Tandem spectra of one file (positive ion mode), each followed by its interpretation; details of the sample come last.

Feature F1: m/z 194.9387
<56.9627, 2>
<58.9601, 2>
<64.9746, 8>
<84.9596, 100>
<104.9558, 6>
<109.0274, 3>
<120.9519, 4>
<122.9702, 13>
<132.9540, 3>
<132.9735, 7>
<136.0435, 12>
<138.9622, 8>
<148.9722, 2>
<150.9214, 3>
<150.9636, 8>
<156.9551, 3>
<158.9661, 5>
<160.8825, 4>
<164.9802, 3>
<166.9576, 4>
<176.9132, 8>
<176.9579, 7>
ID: Reads as inorganic or metal-containing ion. Retention time: 24.9 min.

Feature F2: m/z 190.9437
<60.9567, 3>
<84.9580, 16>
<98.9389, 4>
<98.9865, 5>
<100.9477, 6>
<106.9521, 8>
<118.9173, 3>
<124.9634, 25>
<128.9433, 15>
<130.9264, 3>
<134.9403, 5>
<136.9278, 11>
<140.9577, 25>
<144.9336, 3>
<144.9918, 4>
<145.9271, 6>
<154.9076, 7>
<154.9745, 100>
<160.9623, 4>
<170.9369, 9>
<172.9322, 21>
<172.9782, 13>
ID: Reads as inorganic or metal-containing ion. Retention time: 24.8 min.

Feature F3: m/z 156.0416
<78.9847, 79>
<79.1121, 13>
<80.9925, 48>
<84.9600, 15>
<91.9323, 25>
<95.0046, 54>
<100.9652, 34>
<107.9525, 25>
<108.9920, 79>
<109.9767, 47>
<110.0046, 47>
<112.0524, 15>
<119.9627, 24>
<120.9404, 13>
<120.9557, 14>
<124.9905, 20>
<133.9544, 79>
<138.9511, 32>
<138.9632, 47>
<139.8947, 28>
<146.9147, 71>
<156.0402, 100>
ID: Tentative composition C5H11KNO2+. Another ion of the same compound would help confirm this. Much of the strong signal is not assigned to this ion. Retention time: 24.8 min.

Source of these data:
Species: Mus musculus
Mass spectrometer: 6545 Q-TOF LC/MS
Latitude and longitude as deposited: 40.00 N, 83.02 W
Material: bronchoalveolar lavage fluid
Treatment: sham (no EV treatment)
Health: ARDS model
Extract: chloroform-methanol-water (1:3:1)
Dataset: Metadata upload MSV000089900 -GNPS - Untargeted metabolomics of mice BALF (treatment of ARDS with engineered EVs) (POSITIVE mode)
Keywords: BALF, Mouse, ARDS, Extracellular vesicles
